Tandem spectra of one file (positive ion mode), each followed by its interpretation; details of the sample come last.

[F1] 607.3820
563.3256 5
395.2658 23 C20H35N4O4+
367.2706 22
320.1969 7 C17H26N3O3+
297.2007 6
296.1972 75 C15H26N3O3+
294.1815 9 C15H24N3O3+
269.1498 8 C13H21N2O4+
241.1548 8 C12H21N2O3+
214.1271 6
213.1235 100 C10H17N2O3+
197.1285 37 C10H17N2O2+
169.1337 12 C9H17N2O+
155.1180 5 C8H15N2O+
129.1023 19
116.0706 7 C5H10NO2+
Result: [M+H]+ of C30H50N6O7; a weak lead is CC(C)C(NC(=O)C1CCCN1)C(=O)NC(C(=O)NC(C(=O)N1CCCC1C(=O)N1CCCC1C(=O)O)C(C)C)C(C)C or something close to it. Likely class: Polypeptides. Confidence 0.63. Retention time: 2.7 min.
Structure candidates for C30H50N6O7 [M+H]+, most likely first: CC(C)C(NC(=O)C1CCCN1)C(=O)NC(C(=O)NC(C(=O)N1CCCC1C(=O)N1CCCC1C(=O)O)C(C)C)C(C)C: 63% | CC(C)C(N)C(=O)N1CCCC1C(=O)NC(C(=O)NC(C(=O)N1CCCC1C(=O)N1CCCC1C(=O)O)C(C)C)C(C)C (in silico): 4% | other: 33%

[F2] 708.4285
497.3143 9
496.3134 49 C24H42N5O6+
479.3063 7
478.3028 38
468.3183 28
451.2909 5
398.2484 15
397.2450 100
395.2657 17
379.2346 12 C19H31N4O4+
369.2501 20
367.2711 5 C19H35N4O3+
312.1909 7
300.1918 5 C14H26N3O4+
298.1764 38 C14H24N3O4+
296.1971 30 C15H26N3O3+
280.1659 10 C14H22N3O3+
214.1270 5
213.1235 90 C10H17N2O3+
201.1233 5 C9H17N2O3+
199.1441 8 C10H19N2O2+
199.1075 7 C9H15N2O3+
197.1285 29 C10H17N2O2+
171.0766 4 C7H11N2O3+
169.1337 20 C9H17N2O+
129.1021 7
120.0809 6
116.0707 9 C5H10NO2+
Result: [M+H]+ of C34H57N7O9; probably CC(C)C(NC(=O)C(NC(=O)C1CCCN1C(=O)C(N)C(C)O)C(C)C)C(=O)NC(C(=O)N1CCCC1C(=O)N1CCCC1C(=O)O)C(C)C or a near isomer. Likely class: Polypeptides. Confidence 0.80. Retention time: 2.9 min.
Structure candidates for C34H57N7O9 [M+H]+, most likely first: CC(C)C(NC(=O)C(NC(=O)C1CCCN1C(=O)C(N)C(C)O)C(C)C)C(=O)NC(C(=O)N1CCCC1C(=O)N1CCCC1C(=O)O)C(C)C: 80% | other: 20%

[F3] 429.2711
429.2698 9 precursor
386.2842 9
386.2108 9
385.2812 68 C19H37N4O4+ (CO2 lost)
368.2549 35 C19H34N3O4+ (CH3NO2 lost)
289.1577 11
272.1971 11 C13H26N3O3+
263.1396 9
254.1865 27 C13H24N3O2+
237.1600 9 C13H21N2O2+
227.1216 8
226.1916 11 C12H24N3O+
209.1651 18 C12H21N2O+
209.1285 6 C11H17N2O2+
199.1078 6 C9H15N2O3+
195.1491 6 C11H19N2O+
183.1493 8 C10H19N2O+
181.1336 7 C10H17N2O+
155.1180 100 C8H15N2O+
140.0705 5 C7H10NO2+
136.0758 5 C8H10NO+
129.1022 13
127.1230 39 C7H15N2+
120.0810 6
116.0708 7 C5H10NO2+
111.0917 8 C6H11N2+
110.0965 23 C7H12N+
110.0713 6 C5H8N3+
Result: Best ion formula, uncertain: C20H37N4O6+. Confidence 0.64. Retention time: 2.8 min.

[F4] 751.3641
751.3630 23 precursor
592.2615 9 C27H38N5O10+
507.1722 23 C22H27N4O10+
490.2390 16
489.2348 100 C24H33N4O7+
473.1873 9 C19H29N4O10+
461.2404 35
461.1670 13 C21H25N4O8+
445.1926 9 C18H29N4O9+
374.1717 9 C19H24N3O5+
360.1920 34 C19H26N3O4+
360.1042 30 C13H18N3O9+
342.1820 28 C19H24N3O3+
326.1713 75 C15H24N3O5+
279.1706 22 C15H23N2O3+
263.1393 99 C14H19N2O3+
261.1237 38 C14H17N2O3+
245.0768 11 C9H13N2O6+
233.1285 31 C13H17N2O2+
229.1185 10 C10H17N2O4+
213.1234 10 C10H17N2O3+
209.0921 14 C10H13N2O3+
197.1285 43 C10H17N2O2+
169.1337 30 C9H17N2O+
166.0865 51 C9H12NO2+
136.0756 19 C8H10NO+
129.1023 10
120.0809 36
Result: [M+H]+ of C38H50N6O10; a weak lead is CC(C)C(NC(=O)C1CCCN1C(=O)C(N)Cc1ccc(O)cc1)C(=O)NC(CCC(=O)O)C(=O)N1CCCC1C(=O)NC(Cc1ccccc1)C(=O)O or something close to it. Likely class: Carboxylic acids and derivatives. A better scan would help confirm this. Confidence 0.69. Retention time: 3.3 min.
Structure candidates for C38H50N6O10 [M+H]+, most likely first: CC(C)C(NC(=O)C1CCCN1C(=O)C(N)Cc1ccc(O)cc1)C(=O)NC(CCC(=O)O)C(=O)N1CCCC1C(=O)NC(Cc1ccccc1)C(=O)O: 69% | other: 31%

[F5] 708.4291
497.3162 9
496.3134 54 C24H42N5O6+
479.3055 6
478.3027 35
468.3184 23
451.2902 5
398.2485 14
397.2450 100
395.2660 17 C20H35N4O4+
379.2342 14
369.2500 18
367.2708 5
353.2187 4
312.1920 5 C15H26N3O4+
300.1920 6 C14H26N3O4+
298.1764 34 C14H24N3O4+
296.1972 31 C15H26N3O3+
280.1657 11 C14H22N3O3+
214.1272 6
213.1235 90 C10H17N2O3+
201.1236 4 C9H17N2O3+
199.1441 7 C10H19N2O2+
199.1078 7 C9H15N2O3+
197.1286 27 C10H17N2O2+
169.1337 12 C9H17N2O+
129.1024 4
116.0707 7 C5H10NO2+
Result: [M+H]+ of C34H57N7O9; probably CC(C)C(NC(=O)C(NC(=O)C1CCCN1C(=O)C(N)C(C)O)C(C)C)C(=O)NC(C(=O)N1CCCC1C(=O)N1CCCC1C(=O)O)C(C)C or a near isomer. Likely class: Polypeptides. Confidence 0.80. Retention time: 2.7 min.
Structure candidates for C34H57N7O9 [M+H]+, most likely first: CC(C)C(NC(=O)C(NC(=O)C1CCCN1C(=O)C(N)C(C)O)C(C)C)C(=O)NC(C(=O)N1CCCC1C(=O)N1CCCC1C(=O)O)C(C)C: 80% | other: 20%

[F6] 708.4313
497.3170 9
496.3135 47 C24H42N5O6+
479.3070 7
478.3029 36
468.3188 23
461.2744 4
451.2914 5
398.2484 14
397.2449 100
395.2656 19
379.2340 16
369.2495 17
367.2710 5 C19H35N4O3+
312.1924 7
300.1920 5 C14H26N3O4+
298.1763 34 C14H24N3O4+
296.1971 29 C15H26N3O3+
280.1656 10 C14H22N3O3+
214.1270 4
213.1235 93 C10H17N2O3+
201.1234 6 C9H17N2O3+
199.1442 7 C10H19N2O2+
199.1077 8 C9H15N2O3+
197.1286 29 C10H17N2O2+
169.1336 12 C9H17N2O+
129.1023 7
116.0707 7 C5H10NO2+
Result: [M+H]+ of C34H57N7O9; probably CC(C)C(NC(=O)C(NC(=O)C1CCCN1C(=O)C(N)C(C)O)C(C)C)C(=O)NC(C(=O)N1CCCC1C(=O)N1CCCC1C(=O)O)C(C)C or a near isomer. Likely class: Polypeptides. Confidence 0.80. Retention time: 2.8 min.
Structure candidates for C34H57N7O9 [M+H]+, most likely first: CC(C)C(NC(=O)C(NC(=O)C1CCCN1C(=O)C(N)C(C)O)C(C)C)C(=O)NC(C(=O)N1CCCC1C(=O)N1CCCC1C(=O)O)C(C)C: 80% | other: 20%

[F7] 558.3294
361.1954 15
360.1921 100 C19H26N3O4+
263.1392 40 C14H19N2O3+
195.1129 4 C10H15N2O2+
Result: [M+H]+ of C29H43N5O6; probably CC(C)C(N)C(=O)NC(C(=O)N1CCCC1C(=O)N1CCCC1C(=O)NC(Cc1ccccc1)C(=O)O)C(C)C or a near isomer. Likely class: Polypeptides. Confidence 0.78. Retention time: 3.2 min.
Structure candidates for C29H43N5O6 [M+H]+, most likely first: CC(C)C(N)C(=O)NC(C(=O)N1CCCC1C(=O)N1CCCC1C(=O)NC(Cc1ccccc1)C(=O)O)C(C)C: 78% | other: 22%

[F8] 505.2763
462.2904 8
461.2873 44 C23H37N6O4+ (CO2 lost)
314.2188 27 C14H28N5O3+
279.1820 7 C14H23N4O2+
253.1660 19 C12H21N4O2+
249.1599 10 C14H21N2O2+
230.1585 7
229.1548 100 C11H21N2O3+
136.0757 5 C8H10NO+
Result: Best ion formula, uncertain: C24H37N6O6+. A better scan would help confirm this. Confidence 0.69. Retention time: 3.0 min.

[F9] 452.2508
408.2609 13 C20H34N5O4+ (CO2 lost)
347.2080 8 C18H27N4O3+
295.1767 38 C14H23N4O3+
277.1662 38 C14H21N4O2+
269.1610 6 C12H21N4O3+
250.1747 7
249.1712 90 C13H21N4O+
235.1279 6
234.1239 100 C12H16N3O2+
164.0820 4 C8H10N3O+
136.0871 7 C7H10N3+
112.1122 4 C7H14N+
110.0714 10 C5H8N3+
Result: Best ion formula, uncertain: C21H34N5O6+. Confidence 0.60. Retention time: 2.9 min.

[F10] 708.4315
497.3162 10
496.3132 54 C24H42N5O6+
479.3064 6
478.3028 33
468.3180 19
451.2918 5
398.2481 13
397.2449 94
395.2659 17
379.2344 13
369.2502 17 C18H33N4O4+
367.2707 6
353.2187 4
352.2238 4
312.1912 6 C15H26N3O4+
300.1920 5 C14H26N3O4+
298.1763 33 C14H24N3O4+
296.1971 32 C15H26N3O3+
280.1659 10 C14H22N3O3+
214.1270 10
213.1235 100 C10H17N2O3+
199.1441 8 C10H19N2O2+
199.1075 8 C9H15N2O3+
197.1285 29 C10H17N2O2+
169.1336 16 C9H17N2O+
129.1023 8
120.0810 6
116.0706 8 C5H10NO2+
Result: [M+H]+ of C34H57N7O9; probably CC(C)C(NC(=O)C(NC(=O)C1CCCN1C(=O)C(N)C(C)O)C(C)C)C(=O)NC(C(=O)N1CCCC1C(=O)N1CCCC1C(=O)O)C(C)C or a near isomer. Likely class: Polypeptides. Confidence 0.80. Retention time: 2.9 min.
Structure candidates for C34H57N7O9 [M+H]+, most likely first: CC(C)C(NC(=O)C(NC(=O)C1CCCN1C(=O)C(N)C(C)O)C(C)C)C(=O)NC(C(=O)N1CCCC1C(=O)N1CCCC1C(=O)O)C(C)C: 80% | other: 20%

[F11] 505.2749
462.2905 17
461.2874 100 C23H37N6O4+ (CO2 lost)
444.2610 6 C23H34N5O4+ (CH3NO2 lost)
418.2453 5 C21H32N5O4+ (C3H5NO2 lost)
400.2347 6 C21H30N5O3+
331.1766 6 C17H23N4O3+
322.1878 6 C15H24N5O3+
287.1755 10 C17H23N2O2+
263.1392 8 C14H19N2O3+
261.1601 5 C15H21N2O2+
261.1448 4 C11H21N2O5+
259.1807 26 C16H23N2O+
245.1287 12 C14H17N2O2+
233.1651 7 C14H21N2O+
229.1548 7 C11H21N2O3+
217.1339 11 C13H17N2O+
175.1191 46 C6H15N4O2+
158.0925 7 C6H12N3O2+
146.0965 6 C10H12N+
129.1023 14
120.0809 7
110.0714 4 C5H8N3+
103.0391 6 C4H7O3+
Result: Best ion formula, uncertain: C24H37N6O6+. Confidence 0.76. Retention time: 2.8 min.

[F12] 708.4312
644.3494 15
643.3459 18
497.3163 11
496.3134 51 C24H42N5O6+
479.3045 8
478.3029 34
468.3181 28
398.2484 15
397.2451 97
395.2660 16 C20H35N4O4+
379.2339 15
369.2503 18 C18H33N4O4+
312.1921 7 C15H26N3O4+
300.1917 7 C14H26N3O4+
298.1765 35
296.1973 30 C15H26N3O3+
280.1659 11 C14H22N3O3+
229.1549 6 C11H21N2O3+
214.1267 7
213.1236 100 C10H17N2O3+
201.1232 7 C9H17N2O3+
199.1441 9 C10H19N2O2+
199.1076 11 C9H15N2O3+
197.1285 32 C10H17N2O2+
169.1338 12 C9H17N2O+
129.1022 13
120.0810 8
116.0706 11 C5H10NO2+
Result: [M+H]+ of C34H57N7O9; probably CC(C)C(NC(=O)C(NC(=O)C1CCCN1C(=O)C(N)C(C)O)C(C)C)C(=O)NC(C(=O)N1CCCC1C(=O)N1CCCC1C(=O)O)C(C)C or a near isomer. Likely class: Polypeptides. Confidence 0.79. Retention time: 3.0 min.
Structure candidates for C34H57N7O9 [M+H]+, most likely first: CC(C)C(NC(=O)C(NC(=O)C1CCCN1C(=O)C(N)C(C)O)C(C)C)C(=O)NC(C(=O)N1CCCC1C(=O)N1CCCC1C(=O)O)C(C)C: 79% | other: 21%

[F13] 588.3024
588.3013 5 precursor
392.1804 7 C19H26N3O6+
374.1713 8 C19H24N3O5+
327.1744 7
326.1713 61 C15H24N3O5+
308.1605 6 C15H22N3O4+
298.1763 5 C14H24N3O4+
264.1430 8
263.1392 100 C14H19N2O3+
229.1185 4 C10H17N2O4+
227.1027 5 C10H15N2O4+
211.1443 7 C11H19N2O2+
209.0922 16 C10H13N2O3+
198.1316 4
197.1285 75 C10H17N2O2+
183.1496 8 C10H19N2O+
181.0972 7 C9H13N2O2+
169.1337 64 C9H17N2O+
166.0864 59 C9H12NO2+
129.1024 11
120.0808 19
110.0713 4 C5H8N3+
Result: [M+H]+ of C29H41N5O8; probably CC(C)C(NC(=O)C1CCCN1)C(=O)NC(CCC(=O)O)C(=O)N1CCCC1C(=O)NC(Cc1ccccc1)C(=O)O or a near isomer. Likely class: Polypeptides. Confidence 0.79. Retention time: 2.9 min.
Structure candidates for C29H41N5O8 [M+H]+, most likely first: CC(C)C(NC(=O)C1CCCN1)C(=O)NC(CCC(=O)O)C(=O)N1CCCC1C(=O)NC(Cc1ccccc1)C(=O)O: 79% | other: 21%

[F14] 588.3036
588.3032 6 precursor
392.1818 5 C19H26N3O6+
374.1713 8 C19H24N3O5+
327.1747 8
326.1712 64 C15H24N3O5+
308.1605 5 C15H22N3O4+
298.1763 4 C14H24N3O4+
264.1427 9
263.1392 100 C14H19N2O3+
209.0922 18 C10H13N2O3+
198.1319 5
197.1285 80 C10H17N2O2+
181.0972 8 C9H13N2O2+
169.1336 66 C9H17N2O+
166.0864 62 C9H12NO2+
120.0808 14
Result: [M+H]+ of C29H41N5O8; probably CC(C)C(NC(=O)C1CCCN1)C(=O)NC(CCC(=O)O)C(=O)N1CCCC1C(=O)NC(Cc1ccccc1)C(=O)O or a near isomer. Likely class: Polypeptides. Confidence 0.80. Retention time: 2.8 min.
Structure candidates for C29H41N5O8 [M+H]+, most likely first: CC(C)C(NC(=O)C1CCCN1)C(=O)NC(CCC(=O)O)C(=O)N1CCCC1C(=O)NC(Cc1ccccc1)C(=O)O: 80% | other: 20%

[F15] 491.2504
491.2547 4 precursor
447.2719 12
326.1713 22 C15H24N3O5+
279.1340 10 C14H19N2O4+
265.1548 13 C14H21N2O3+
264.1428 5
263.1392 61 C14H19N2O3+
229.1186 8 C10H17N2O4+
228.1063 6
227.1028 100 C10H15N2O4+
201.1235 9 C9H17N2O3+
199.1078 38 C9H15N2O3+
175.1191 6 C6H15N4O2+
166.0864 15 C9H12NO2+
136.0758 5 C8H10NO+
133.0860 16
129.1023 5
120.0809 6
103.0390 24 C4H7O3+
Result: C24H35N4O7+; most likely C24H34N4O7 as [M+H]+. No structure assigned. Confidence 0.79. Retention time: 2.7 min.

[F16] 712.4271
668.4842 7
668.4335 20 C32H58N7O8+ (CO2 lost)
498.2922 6 C23H40N5O7+
455.3057 16
454.3028 100
437.2764 8
436.2920 16
426.3077 31
395.2658 28
367.2706 8
355.2341 30
342.2209 7
341.2186 50
337.2232 15
328.2232 31 C16H30N3O4+
323.2082 21 C16H27N4O3+
296.1967 12 C15H26N3O3+
293.1974 24 C15H25N4O2+
242.1502 28 C11H20N3O3+
239.1755 7 C13H23N2O2+
225.1231 7 C11H17N2O3+
215.1393 52 C10H19N2O3+
211.1442 16 C11H19N2O2+
198.1237 6 C9H16N3O2+
183.1493 8 C10H19N2O+
155.1180 9 C8H15N2O+
137.1075 9 C8H13N2+
129.1022 22
Result: Best ion formula, uncertain: C33H58N7O10+. A better scan would help confirm this. Confidence 0.64. Retention time: 2.9 min.

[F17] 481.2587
481.2574 100 precursor
465.2334 3
464.2299 20 C25H30N5O4+ (NH3 lost)
408.1920 11 C23H26N3O4+ (C2H7N3 lost)
334.1896 20
334.1728 5
317.1615 5 C16H21N4O3+
316.1769 3 C16H22N5O2+
285.1348 3 C15H17N4O2+
271.1544 4
257.1398 4 C14H17N4O+
243.1131 26 C14H15N2O2+
215.1181 21 C13H15N2O+
213.1233 3 C10H17N2O3+
211.1082 6 C10H15N2O3+
201.1236 6 C9H17N2O3+
182.0812 5 C9H12NO3+
173.1288 4 C8H17N2O2+
173.0922 3 C7H13N2O3+
169.1085 7 C7H13N4O+
166.0864 5 C9H12NO2+
136.0758 12 C8H10NO+
129.1023 12
127.0866 5 C6H11N2O+
120.0809 13
116.0707 4 C5H10NO2+
112.0869 3 C5H10N3+
110.0713 5 C5H8N3+
Result: Best ion formula, uncertain: C25H33N6O4+. Confidence 0.76. Retention time: 2.8 min.

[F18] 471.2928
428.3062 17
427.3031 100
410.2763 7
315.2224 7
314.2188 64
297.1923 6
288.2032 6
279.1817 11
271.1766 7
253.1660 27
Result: Neutral losses: CO2 to 427.3031. No formula scored well. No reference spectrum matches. Retention time: 2.9 min.

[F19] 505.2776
462.2903 17
461.2873 100 C23H37N6O4+ (CO2 lost)
444.2607 8 C23H34N5O4+ (CH3NO2 lost)
418.2450 5 C21H32N5O4+ (C3H5NO2 lost)
400.2347 5 C21H30N5O3+
331.1766 7 C17H23N4O3+
322.1875 5 C15H24N5O3+
287.1754 10 C17H23N2O2+
261.1600 5 C15H21N2O2+
259.1807 26 C16H23N2O+
245.1286 7 C14H17N2O2+
233.1650 5 C14H21N2O+
217.1337 5 C13H17N2O+
175.1190 43 C6H15N4O2+
158.0925 7 C6H12N3O2+
146.0965 7 C10H12N+
103.0390 9 C4H7O3+
Result: C24H37N6O6+; most likely C24H36N6O6 as [M+H]+. No structure assigned. Confidence 0.88. Retention time: 2.7 min.

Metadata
Sample origin: Variovorax sp. GV004
MS platform: Q Exactive
Strain: Variovorax sp. GV004
Material: culture supernatant
Method: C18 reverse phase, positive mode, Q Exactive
Extract: methanol-water (1:1)
Medium: R2A
Study: Populus trees 153 microbial isolates
